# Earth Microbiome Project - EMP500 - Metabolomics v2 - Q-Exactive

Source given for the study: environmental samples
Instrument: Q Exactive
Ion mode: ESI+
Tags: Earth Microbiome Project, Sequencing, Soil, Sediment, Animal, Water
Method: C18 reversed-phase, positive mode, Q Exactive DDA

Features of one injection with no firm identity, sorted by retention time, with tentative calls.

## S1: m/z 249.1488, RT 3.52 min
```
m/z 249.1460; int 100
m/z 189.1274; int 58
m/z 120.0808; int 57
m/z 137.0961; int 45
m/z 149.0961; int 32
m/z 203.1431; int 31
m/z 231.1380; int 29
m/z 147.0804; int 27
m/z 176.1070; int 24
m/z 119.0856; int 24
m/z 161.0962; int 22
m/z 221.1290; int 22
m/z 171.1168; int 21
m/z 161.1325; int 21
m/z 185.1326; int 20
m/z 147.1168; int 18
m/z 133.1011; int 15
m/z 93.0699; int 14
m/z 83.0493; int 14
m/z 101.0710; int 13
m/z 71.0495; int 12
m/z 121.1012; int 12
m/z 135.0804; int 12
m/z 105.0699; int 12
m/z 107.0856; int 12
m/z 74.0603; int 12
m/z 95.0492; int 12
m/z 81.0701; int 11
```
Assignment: Losses from the precursor: H2O to 231.1380, CH2O2 to 203.1431, C2H4O2 to 189.1274, CH2O2 + H2O to 185.1326. By mass alone: 171.1168 C13H15+, 161.1325 C12H17+, 149.0961 C10H13O+, 137.0961 C9H13O+, 135.0804 C9H11O+, 119.0856 C9H11+, 107.0856 C8H11+, 105.0699 C8H9+, 101.0710 C4H9N2O+, 95.0492 C6H7O+, 93.0699 C7H9+, 83.0493 C5H7O+, 81.0701 C6H9+, 74.0603 C3H8NO+, 71.0495 C4H7O+.

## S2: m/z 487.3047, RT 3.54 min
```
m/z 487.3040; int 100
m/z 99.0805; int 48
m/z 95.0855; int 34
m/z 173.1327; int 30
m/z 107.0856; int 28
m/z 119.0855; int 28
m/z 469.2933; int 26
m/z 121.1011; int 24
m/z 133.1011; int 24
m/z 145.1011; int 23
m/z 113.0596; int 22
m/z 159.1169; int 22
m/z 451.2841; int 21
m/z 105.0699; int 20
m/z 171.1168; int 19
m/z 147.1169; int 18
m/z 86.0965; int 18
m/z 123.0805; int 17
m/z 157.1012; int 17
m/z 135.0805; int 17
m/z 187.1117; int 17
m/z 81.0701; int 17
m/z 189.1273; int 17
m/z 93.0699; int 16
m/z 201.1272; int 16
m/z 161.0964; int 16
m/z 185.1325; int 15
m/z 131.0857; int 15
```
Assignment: Losses from the precursor: H2O to 469.2933, 2 H2O to 451.2841. By mass alone: 173.1327 C13H17+, 171.1168 C13H15+, 159.1169 C12H15+, 157.1012 C12H13+, 145.1011 C11H13+, 135.0805 C9H11O+, 131.0857 C10H11+, 123.0805 C8H11O+, 119.0855 C9H11+, 113.0596 C6H9O2+, 107.0856 C8H11+, 105.0699 C8H9+, 99.0805 C6H11O+, 95.0855 C7H11+, 93.0699 C7H9+, 86.0965 C5H12N+, 81.0701 C6H9+. Commonly read as 86.0965 (leucine or isoleucine immonium), though other structures fit.

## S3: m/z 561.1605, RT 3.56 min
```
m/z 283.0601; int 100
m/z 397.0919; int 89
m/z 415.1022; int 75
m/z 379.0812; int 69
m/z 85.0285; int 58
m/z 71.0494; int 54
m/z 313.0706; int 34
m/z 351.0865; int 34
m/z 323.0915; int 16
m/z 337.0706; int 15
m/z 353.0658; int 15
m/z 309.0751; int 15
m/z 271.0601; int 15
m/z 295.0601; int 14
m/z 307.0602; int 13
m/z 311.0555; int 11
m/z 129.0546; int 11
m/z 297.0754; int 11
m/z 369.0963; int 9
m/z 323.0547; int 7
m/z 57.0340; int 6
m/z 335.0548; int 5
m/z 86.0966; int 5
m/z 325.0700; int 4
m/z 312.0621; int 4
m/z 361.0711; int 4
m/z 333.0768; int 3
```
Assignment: [M+H]+ of C27H28O13; probably cassiaoccidentalin A, CC1OC(c2c(O)cc3oc(-c4ccc(O)cc4)cc(=O)c3c2O)C(OC2OC(C)C(O)C(O)C2O)C(=O)C1O or a near isomer. Class: Flavonoids. (p = 0.89).
Candidates for C27H28O13 [M+H]+, with the chance of each: cassiaoccidentalin A, CC1OC(c2c(O)cc3oc(-c4ccc(O)cc4)cc(=O)c3c2O)C(OC2OC(C)C(O)C(O)C2O)C(=O)C1O, p=0.16 | CC1OC(c2c(O)cc(O)c3c(=O)cc(-c4ccc(O)cc4)oc23)C(OC2OC(C)C(O)C(O)C2O)C(=O)C1O, p=0.04 | none of these, p=0.80
Peaks: 57.0340 C3H5O+ | 71.0494 C4H7O+ | 85.0285 C4H5O2+ | 129.0546 C6H9O3+ | 271.0601 C15H11O5+ | 283.0601 C16H11O5+ | 295.0601 C17H11O5+ | 297.0754 C17H13O5+ | 307.0602 C18H11O5+ | 309.0751 C18H13O5+ | 311.0555 C17H11O6+ | 313.0706 C17H13O6+ | 323.0547 C18H11O6+ | 323.0915 C19H15O5+ | 325.0700 C18H13O6+ | 335.0548 C19H11O6+ | 337.0706 C19H13O6+ | 351.0865 C20H15O6+ | 353.0658 C19H13O7+ | 369.0963 C20H17O7+ | 379.0812 C21H15O7+ | 397.0919 C21H17O8+ | 415.1022 C21H19O9+

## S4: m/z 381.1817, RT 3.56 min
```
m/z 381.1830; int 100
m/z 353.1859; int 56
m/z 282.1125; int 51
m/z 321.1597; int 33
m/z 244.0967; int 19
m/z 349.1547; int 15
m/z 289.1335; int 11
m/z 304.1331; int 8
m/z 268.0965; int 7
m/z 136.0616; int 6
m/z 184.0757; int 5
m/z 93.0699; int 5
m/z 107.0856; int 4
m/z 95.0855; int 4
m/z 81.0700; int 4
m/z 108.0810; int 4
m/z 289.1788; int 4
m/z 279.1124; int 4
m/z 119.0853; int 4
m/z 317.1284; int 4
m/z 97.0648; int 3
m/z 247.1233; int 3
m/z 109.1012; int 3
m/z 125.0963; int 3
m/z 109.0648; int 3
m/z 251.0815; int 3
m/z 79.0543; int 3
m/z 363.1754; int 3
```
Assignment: Likely formula C22H24N2O4 ([M+H]+, ion C22H25N2O4+). (p = 0.72).
Peaks: 79.0543 C6H7+ | 81.0700 C6H9+ | 93.0699 C7H9+ | 95.0855 C7H11+ | 97.0648 C6H9O+ | 107.0856 C8H11+ | 108.0810 C7H10N+ | 109.0648 C7H9O+ | 109.1012 C8H13+ | 119.0853 C9H11+ | 125.0963 C8H13O+ | 184.0757 C12H10NO+ | 244.0967 C14H14NO3+ | 247.1233 C17H15N2+ | 251.0815 C15H11N2O2+ | 268.0965 C16H14NO3+ | 279.1124 C17H15N2O2+ | 282.1125 C17H16NO3+ loss of C5H9NO | 289.1335 C19H17N2O+ loss of C3H8O3 | 304.1331 C20H18NO2+ loss of C2H7NO2 | 317.1284 C20H17N2O2+ loss of C2H8O2 | 321.1597 C20H21N2O2+ loss of C2H4O2 | 349.1547 C21H21N2O3+ loss of CH4O | 353.1859 C21H25N2O3+ loss of CO | 381.1830 C22H25N2O4+ precursor

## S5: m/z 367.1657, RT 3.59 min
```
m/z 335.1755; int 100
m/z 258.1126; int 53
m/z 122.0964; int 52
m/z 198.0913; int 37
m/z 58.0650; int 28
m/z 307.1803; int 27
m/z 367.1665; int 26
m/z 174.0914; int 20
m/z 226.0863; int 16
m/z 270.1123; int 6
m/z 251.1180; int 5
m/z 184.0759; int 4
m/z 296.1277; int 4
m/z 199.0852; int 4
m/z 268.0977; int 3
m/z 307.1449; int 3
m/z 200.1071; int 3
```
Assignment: Best ion formula, uncertain: C21H23N2O4+. (p = 0.62).
Peaks: 58.0650 C3H8N+ | 122.0964 C8H12N+ | 174.0914 C11H12NO+ | 184.0759 C12H10NO+ | 198.0913 C13H12NO+ | 226.0863 C14H12NO2+ | 251.1180 C16H15N2O+ | 258.1126 C15H16NO3+ | 270.1123 C16H16NO3+ loss of C5H7NO | 367.1665 C21H23N2O4+ precursor

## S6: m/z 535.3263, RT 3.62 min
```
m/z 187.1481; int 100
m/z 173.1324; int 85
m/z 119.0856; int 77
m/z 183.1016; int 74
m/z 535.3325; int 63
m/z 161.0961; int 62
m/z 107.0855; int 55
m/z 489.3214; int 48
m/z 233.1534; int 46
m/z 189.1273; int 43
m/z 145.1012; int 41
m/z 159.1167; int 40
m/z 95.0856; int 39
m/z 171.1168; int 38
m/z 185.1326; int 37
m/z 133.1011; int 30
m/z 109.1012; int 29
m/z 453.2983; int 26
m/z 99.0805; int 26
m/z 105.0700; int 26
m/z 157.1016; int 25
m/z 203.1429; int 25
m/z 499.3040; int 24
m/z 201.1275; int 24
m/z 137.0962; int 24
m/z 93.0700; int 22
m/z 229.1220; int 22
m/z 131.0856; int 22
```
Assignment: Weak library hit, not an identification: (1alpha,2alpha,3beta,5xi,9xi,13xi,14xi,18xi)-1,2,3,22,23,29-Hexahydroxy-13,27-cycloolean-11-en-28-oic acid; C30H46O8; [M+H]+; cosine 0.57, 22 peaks. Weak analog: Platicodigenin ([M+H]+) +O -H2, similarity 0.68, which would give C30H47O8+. Tentative formulas, best first: C30H47O8+ (score 0.90, explains 96%). Assuming C30H47O8+: main product ions: 489.3214 C29H45O6+, 233.1534 C15H21O2+, 229.1220 C15H17O2+, 203.1429 C14H19O+, 201.1275 C14H17O+, 189.1273 C13H17O+, 187.1481 C14H19+, 185.1326 C14H17+, 183.1016 C10H15O3+, 173.1324 C13H17+, 171.1168 C13H15+, 161.0961 C11H13O+, 159.1167 C12H15+, 157.1016 C12H13+, 145.1012 C11H13+, 137.0962 C9H13O+, 131.0856 C10H11+, 119.0856 C9H11+, 109.1012 C8H13+, 107.0855 C8H11+, 105.0700 C8H9+, 99.0805 C6H11O+, 95.0856 C7H11+, 93.0700 C7H9+. Losses from the precursor: 2 H2O to 499.3040, CH2O2 to 489.3214.

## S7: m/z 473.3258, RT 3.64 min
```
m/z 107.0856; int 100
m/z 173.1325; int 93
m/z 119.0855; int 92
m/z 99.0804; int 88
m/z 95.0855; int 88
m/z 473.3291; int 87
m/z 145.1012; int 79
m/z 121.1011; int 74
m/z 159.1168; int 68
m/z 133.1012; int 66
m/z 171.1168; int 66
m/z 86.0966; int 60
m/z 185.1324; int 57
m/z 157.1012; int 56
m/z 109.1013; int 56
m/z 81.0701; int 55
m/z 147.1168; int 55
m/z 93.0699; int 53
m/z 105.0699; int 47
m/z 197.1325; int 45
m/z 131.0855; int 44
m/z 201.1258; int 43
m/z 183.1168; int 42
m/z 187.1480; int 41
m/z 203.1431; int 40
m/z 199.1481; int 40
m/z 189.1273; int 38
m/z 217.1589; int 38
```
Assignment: By mass alone: 173.1325 C13H17+, 171.1168 C13H15+, 159.1168 C12H15+, 157.1012 C12H13+, 145.1012 C11H13+, 131.0855 C10H11+, 119.0855 C9H11+, 109.1013 C8H13+, 107.0856 C8H11+, 105.0699 C8H9+, 99.0804 C6H11O+, 95.0855 C7H11+, 93.0699 C7H9+, 86.0966 C5H12N+, 81.0701 C6H9+. Commonly read as 86.0966 (leucine or isoleucine immonium), though other structures fit.

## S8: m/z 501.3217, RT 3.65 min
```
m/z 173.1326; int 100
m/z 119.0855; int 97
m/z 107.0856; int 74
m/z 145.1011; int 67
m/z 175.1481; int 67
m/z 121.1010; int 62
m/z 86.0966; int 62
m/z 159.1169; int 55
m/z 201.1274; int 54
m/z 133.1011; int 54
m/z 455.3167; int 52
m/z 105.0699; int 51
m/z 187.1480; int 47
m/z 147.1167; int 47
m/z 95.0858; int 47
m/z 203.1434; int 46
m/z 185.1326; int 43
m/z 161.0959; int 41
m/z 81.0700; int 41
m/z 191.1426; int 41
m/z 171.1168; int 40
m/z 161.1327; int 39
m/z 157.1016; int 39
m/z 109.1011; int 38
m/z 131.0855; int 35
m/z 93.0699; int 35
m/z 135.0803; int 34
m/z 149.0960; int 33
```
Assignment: Losses from the precursor: CH2O2 to 455.3167. By mass alone: 173.1326 C13H17+, 171.1168 C13H15+, 161.1327 C12H17+, 159.1169 C12H15+, 157.1016 C12H13+, 149.0960 C10H13O+, 145.1011 C11H13+, 135.0803 C9H11O+, 131.0855 C10H11+, 119.0855 C9H11+, 109.1011 C8H13+, 107.0856 C8H11+, 105.0699 C8H9+, 95.0858 C7H11+, 93.0699 C7H9+, 86.0966 C5H12N+, 81.0700 C6H9+. Commonly read as 86.0966 (leucine or isoleucine immonium), though other structures fit.

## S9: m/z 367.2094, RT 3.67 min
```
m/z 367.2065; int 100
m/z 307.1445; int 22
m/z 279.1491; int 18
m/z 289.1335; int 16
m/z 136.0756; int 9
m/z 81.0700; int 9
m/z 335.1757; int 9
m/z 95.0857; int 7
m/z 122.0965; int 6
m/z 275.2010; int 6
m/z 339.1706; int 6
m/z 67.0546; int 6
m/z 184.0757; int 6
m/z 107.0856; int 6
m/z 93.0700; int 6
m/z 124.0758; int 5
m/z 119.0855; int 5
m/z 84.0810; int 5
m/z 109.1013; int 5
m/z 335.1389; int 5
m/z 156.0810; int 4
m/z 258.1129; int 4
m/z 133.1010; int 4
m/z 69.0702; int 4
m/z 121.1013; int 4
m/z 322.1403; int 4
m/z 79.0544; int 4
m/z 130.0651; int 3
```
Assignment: By mass alone: 156.0810 C11H10N+, 136.0756 C8H10NO+, 130.0651 C9H8N+, 124.0758 C7H10NO+, 122.0965 C8H12N+, 119.0855 C9H11+, 109.1013 C8H13+, 107.0856 C8H11+, 95.0857 C7H11+, 93.0700 C7H9+, 84.0810 C5H10N+, 81.0700 C6H9+, 79.0544 C6H7+, 69.0702 C5H9+, 67.0546 C5H7+. Commonly read as 136.0756 (tyrosine immonium), 130.0651 (indole methylene), 84.0810 (lysine or pipecolate immonium), though other structures fit.

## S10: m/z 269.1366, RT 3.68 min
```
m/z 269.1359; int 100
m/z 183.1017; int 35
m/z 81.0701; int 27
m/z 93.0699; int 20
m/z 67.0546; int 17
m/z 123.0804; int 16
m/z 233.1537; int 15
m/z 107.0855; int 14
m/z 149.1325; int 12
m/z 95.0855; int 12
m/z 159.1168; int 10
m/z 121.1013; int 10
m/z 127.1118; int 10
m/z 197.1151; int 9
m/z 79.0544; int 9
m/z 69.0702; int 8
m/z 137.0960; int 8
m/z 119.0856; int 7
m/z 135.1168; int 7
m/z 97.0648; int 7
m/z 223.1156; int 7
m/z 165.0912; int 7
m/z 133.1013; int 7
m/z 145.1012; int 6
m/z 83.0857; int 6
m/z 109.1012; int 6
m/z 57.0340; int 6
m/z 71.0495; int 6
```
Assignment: By mass alone: 165.0912 C10H13O2+, 159.1168 C12H15+, 149.1325 C11H17+, 145.1012 C11H13+, 137.0960 C9H13O+, 127.1118 C8H15O+, 123.0804 C8H11O+, 119.0856 C9H11+, 109.1012 C8H13+, 107.0855 C8H11+, 97.0648 C6H9O+, 95.0855 C7H11+, 93.0699 C7H9+, 83.0857 C6H11+, 81.0701 C6H9+, 79.0544 C6H7+, 71.0495 C4H7O+, 69.0702 C5H9+, 67.0546 C5H7+, 57.0340 C3H5O+.

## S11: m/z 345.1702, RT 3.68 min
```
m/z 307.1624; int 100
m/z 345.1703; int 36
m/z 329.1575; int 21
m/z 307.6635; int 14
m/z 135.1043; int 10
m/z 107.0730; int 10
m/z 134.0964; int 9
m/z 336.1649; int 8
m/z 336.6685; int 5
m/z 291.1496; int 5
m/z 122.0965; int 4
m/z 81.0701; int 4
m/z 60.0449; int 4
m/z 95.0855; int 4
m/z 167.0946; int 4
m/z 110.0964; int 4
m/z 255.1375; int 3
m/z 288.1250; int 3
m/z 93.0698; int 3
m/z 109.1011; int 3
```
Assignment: Best ion formula, uncertain: C20H25O5+. Much of the strong signal is not assigned to this ion.

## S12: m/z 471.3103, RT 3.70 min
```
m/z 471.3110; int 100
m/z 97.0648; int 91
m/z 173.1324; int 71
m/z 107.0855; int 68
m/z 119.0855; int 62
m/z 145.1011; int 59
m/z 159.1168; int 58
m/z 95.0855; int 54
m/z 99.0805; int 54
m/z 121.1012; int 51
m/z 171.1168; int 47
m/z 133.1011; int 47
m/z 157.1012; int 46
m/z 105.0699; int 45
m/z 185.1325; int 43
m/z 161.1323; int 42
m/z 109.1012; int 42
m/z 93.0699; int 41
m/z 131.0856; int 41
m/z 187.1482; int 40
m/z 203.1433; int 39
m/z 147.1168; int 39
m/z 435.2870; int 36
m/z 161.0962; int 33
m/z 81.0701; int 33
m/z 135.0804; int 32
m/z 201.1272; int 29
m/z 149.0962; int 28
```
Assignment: By mass alone: 173.1324 C13H17+, 171.1168 C13H15+, 161.1323 C12H17+, 159.1168 C12H15+, 157.1012 C12H13+, 149.0962 C10H13O+, 145.1011 C11H13+, 135.0804 C9H11O+, 131.0856 C10H11+, 119.0855 C9H11+, 109.1012 C8H13+, 107.0855 C8H11+, 105.0699 C8H9+, 99.0805 C6H11O+, 97.0648 C6H9O+, 95.0855 C7H11+, 93.0699 C7H9+, 81.0701 C6H9+.

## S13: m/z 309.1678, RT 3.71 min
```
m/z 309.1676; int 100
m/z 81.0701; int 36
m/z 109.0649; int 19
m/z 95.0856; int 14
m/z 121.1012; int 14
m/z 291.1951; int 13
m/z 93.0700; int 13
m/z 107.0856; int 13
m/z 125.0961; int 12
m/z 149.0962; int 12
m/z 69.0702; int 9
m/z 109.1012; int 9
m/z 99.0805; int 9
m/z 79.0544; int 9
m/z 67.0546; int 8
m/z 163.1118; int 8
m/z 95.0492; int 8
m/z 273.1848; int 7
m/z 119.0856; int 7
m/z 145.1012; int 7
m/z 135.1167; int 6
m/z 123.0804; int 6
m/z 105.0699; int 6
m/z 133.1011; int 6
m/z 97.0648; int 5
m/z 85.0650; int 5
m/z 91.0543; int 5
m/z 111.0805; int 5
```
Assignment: By mass alone: 163.1118 C11H15O+, 145.1012 C11H13+, 125.0961 C8H13O+, 123.0804 C8H11O+, 119.0856 C9H11+, 111.0805 C7H11O+, 109.1012 C8H13+, 109.0649 C7H9O+, 107.0856 C8H11+, 105.0699 C8H9+, 99.0805 C6H11O+, 97.0648 C6H9O+, 95.0856 C7H11+, 95.0492 C6H7O+, 93.0700 C7H9+, 91.0543 C7H7+, 85.0650 C5H9O+, 81.0701 C6H9+, 79.0544 C6H7+, 69.0702 C5H9+, 67.0546 C5H7+.

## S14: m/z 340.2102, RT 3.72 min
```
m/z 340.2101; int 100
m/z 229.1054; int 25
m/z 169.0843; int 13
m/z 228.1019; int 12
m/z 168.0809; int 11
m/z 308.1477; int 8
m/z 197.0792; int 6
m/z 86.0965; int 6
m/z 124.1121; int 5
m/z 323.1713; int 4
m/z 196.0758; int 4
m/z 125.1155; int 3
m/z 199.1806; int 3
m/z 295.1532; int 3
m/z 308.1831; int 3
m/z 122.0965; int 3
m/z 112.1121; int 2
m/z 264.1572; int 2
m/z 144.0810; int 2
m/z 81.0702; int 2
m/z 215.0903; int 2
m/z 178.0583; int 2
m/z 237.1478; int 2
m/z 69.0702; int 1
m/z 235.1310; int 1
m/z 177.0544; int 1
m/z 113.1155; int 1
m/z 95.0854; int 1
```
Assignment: Losses from the precursor: CH4O to 308.1831, C2H7N to 295.1532. By mass alone: 144.0810 C10H10N+, 124.1121 C8H14N+, 122.0965 C8H12N+, 112.1121 C7H14N+, 95.0854 C7H11+, 86.0965 C5H12N+, 81.0702 C6H9+, 69.0702 C5H9+. Commonly read as 86.0965 (leucine or isoleucine immonium), though other structures fit.

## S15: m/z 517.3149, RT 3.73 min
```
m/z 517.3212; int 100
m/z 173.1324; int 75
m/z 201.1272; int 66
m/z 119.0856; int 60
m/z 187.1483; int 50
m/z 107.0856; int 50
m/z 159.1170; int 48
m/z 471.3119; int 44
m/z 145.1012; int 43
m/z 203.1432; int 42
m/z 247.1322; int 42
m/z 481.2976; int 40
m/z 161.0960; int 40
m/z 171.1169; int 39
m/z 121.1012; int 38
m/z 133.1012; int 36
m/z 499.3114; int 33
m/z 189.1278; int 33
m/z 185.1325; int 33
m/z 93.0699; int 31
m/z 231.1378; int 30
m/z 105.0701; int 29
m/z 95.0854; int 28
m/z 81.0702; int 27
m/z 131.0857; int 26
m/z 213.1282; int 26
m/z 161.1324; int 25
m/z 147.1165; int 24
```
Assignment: By mass alone: 173.1324 C13H17+, 171.1169 C13H15+, 161.1324 C12H17+, 159.1170 C12H15+, 145.1012 C11H13+, 131.0857 C10H11+, 119.0856 C9H11+, 107.0856 C8H11+, 105.0701 C8H9+, 95.0854 C7H11+, 93.0699 C7H9+, 81.0702 C6H9+.
